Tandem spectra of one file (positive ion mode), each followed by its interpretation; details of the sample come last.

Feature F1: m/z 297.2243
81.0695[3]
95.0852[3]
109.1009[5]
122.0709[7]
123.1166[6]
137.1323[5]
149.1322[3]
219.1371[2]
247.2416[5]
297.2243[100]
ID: Low-mass fragments fit 149.1322 C11H17+, 137.1323 C10H17+, 123.1166 C9H15+, 109.1009 C8H13+, 95.0852 C7H11+, 81.0695 C6H9+. RT = 19.1 min

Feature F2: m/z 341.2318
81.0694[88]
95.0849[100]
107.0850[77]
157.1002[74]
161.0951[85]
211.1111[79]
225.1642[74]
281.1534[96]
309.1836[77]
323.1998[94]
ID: Tentative composition C19H33O5+. RT = 19.3 min

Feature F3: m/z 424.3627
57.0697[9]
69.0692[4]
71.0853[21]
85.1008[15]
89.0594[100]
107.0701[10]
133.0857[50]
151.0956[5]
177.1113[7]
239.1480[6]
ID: [M+NH4]+ of C22H46O6; probably Laureth-5, CCCCCCCCCCCCOCCOCCOCCOCCOCCO or a near isomer. Confidence 0.73. RT = 19.8 min.
Assigned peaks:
  57.0697 = C4H9+
  69.0692 = C5H9+
  71.0853 = C5H11+
  85.1008 = C6H13+
  107.0701 = C4H11O3+
  151.0956 = C6H15O4+
  239.1480 = C10H23O6+
Chance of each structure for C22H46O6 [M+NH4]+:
  0.23 Laureth-5, CCCCCCCCCCCCOCCOCCOCCOCCOCCO
  0.17 CCCCCCCCCCC(C)OCCOCCOCCOCCOCCO
  0.09 CCCCCCCCCC(CC)OCCOCCOCCOCCOCCO
  0.04 CCCCCCCC(CCCC)OCCOCCOCCOCCOCCO
  0.47 other

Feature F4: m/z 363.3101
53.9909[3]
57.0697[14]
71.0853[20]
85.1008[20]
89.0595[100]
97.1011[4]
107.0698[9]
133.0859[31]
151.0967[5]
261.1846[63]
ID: Tentatively 3,6,9,12-Tetraoxatetracosan-1-ol, CCCCCCCCCCCCOCCOCCOCCOCCO or a related isomer (C20H42O5, [M+H]+). Confidence 0.65. RT = 20.3 min.
Assigned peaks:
  57.0697 = C4H9+
  71.0853 = C5H11+
  85.1008 = C6H13+
  107.0698 = C4H11O3+
  151.0967 = C6H15O4+
Chance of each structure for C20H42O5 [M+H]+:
  0.26 3,6,9,12-Tetraoxatetracosan-1-ol, CCCCCCCCCCCCOCCOCCOCCOCCO
  0.74 other

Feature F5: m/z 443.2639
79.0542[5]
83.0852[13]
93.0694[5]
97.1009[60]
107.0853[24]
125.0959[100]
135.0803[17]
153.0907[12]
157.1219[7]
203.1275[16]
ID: Ion C23H39O8+, likely [M+H]+ of C23H38O8; structure open. Confidence 0.74. RT = 20.4 min.
Assigned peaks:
  79.0542 = C6H7+
  83.0852 = C6H11+
  93.0694 = C7H9+
  97.1009 = C7H13+
  107.0853 = C8H11+
  125.0959 = C8H13O+
  135.0803 = C9H11O+
  153.0907 = C9H13O2+
  157.1219 = C9H17O2+
  203.1275 = C10H19O4+

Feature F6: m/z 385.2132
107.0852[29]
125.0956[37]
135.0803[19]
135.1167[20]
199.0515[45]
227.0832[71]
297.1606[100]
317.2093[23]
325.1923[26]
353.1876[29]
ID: Mass differences fit CH4O to 353.1876, C2H4O2 to 325.1923. Low-mass fragments fit 135.1167 C10H15+, 135.0803 C9H11O+, 107.0852 C8H11+. RT = 20.6 min

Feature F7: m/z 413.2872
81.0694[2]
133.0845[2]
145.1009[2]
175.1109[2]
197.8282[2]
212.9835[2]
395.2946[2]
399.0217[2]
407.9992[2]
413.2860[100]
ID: The ion is C21H42NaO6+. Another ion of the same compound would help confirm this. RT = 20.8 min

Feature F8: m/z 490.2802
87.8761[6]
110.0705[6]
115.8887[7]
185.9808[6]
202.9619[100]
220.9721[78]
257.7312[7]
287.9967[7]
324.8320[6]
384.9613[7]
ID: Low-mass fragments fit 110.0705 C5H8N3+. RT = 21.7 min

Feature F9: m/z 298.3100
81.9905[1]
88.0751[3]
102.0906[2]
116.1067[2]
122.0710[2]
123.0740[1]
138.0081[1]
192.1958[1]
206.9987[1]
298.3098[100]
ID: The ion is C19H40NO+. RT = 21.8 min

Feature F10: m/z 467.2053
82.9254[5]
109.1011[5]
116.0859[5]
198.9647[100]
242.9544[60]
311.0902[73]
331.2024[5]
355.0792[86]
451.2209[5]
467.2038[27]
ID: Candidate ion formulas, none certain: C19H35N2O9S+, score 0.21. RT = 22.4 min

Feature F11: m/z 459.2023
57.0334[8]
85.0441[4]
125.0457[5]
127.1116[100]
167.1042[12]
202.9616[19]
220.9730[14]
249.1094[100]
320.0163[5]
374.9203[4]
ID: Ion C20H36NaO8S+, likely [M+Na]+ of C20H36O8S; structure open. Confidence 0.75. RT = 23.3 min.
Assigned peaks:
  57.0334 = C3H5O+
  127.1116 = C8H15O+
  167.1042 = C8H16NaO2+
  202.9616 = C4H4NaO6S+
  220.9730 = C4H6NaO7S+
  249.1094 = C12H18NaO4+

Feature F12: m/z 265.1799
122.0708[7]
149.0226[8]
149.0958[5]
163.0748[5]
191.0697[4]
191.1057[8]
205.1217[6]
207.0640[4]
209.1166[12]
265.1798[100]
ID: Tentative composition C16H25O3+. Confidence 0.76. RT = 25.5 min.
Assigned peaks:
  149.0958 = C10H13O+
  163.0748 = C10H11O2+
  191.1057 = C12H15O2+ loss of C4H10O
  205.1217 = C13H17O2+ loss of C3H8O
  209.1166 = C12H17O3+ loss of C4H8
  265.1798 = C16H25O3+ precursor

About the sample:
Source given for the study: environmental samples
Instrument: Q Exactive
Study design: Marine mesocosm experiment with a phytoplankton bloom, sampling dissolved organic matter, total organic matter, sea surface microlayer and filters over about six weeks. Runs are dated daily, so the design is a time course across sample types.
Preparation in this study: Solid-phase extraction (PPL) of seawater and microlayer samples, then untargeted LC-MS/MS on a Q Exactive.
Material: dissolved organic matter
Setting: seaspray mesocosm
Extract: solid-phase extraction (PPL)
Study: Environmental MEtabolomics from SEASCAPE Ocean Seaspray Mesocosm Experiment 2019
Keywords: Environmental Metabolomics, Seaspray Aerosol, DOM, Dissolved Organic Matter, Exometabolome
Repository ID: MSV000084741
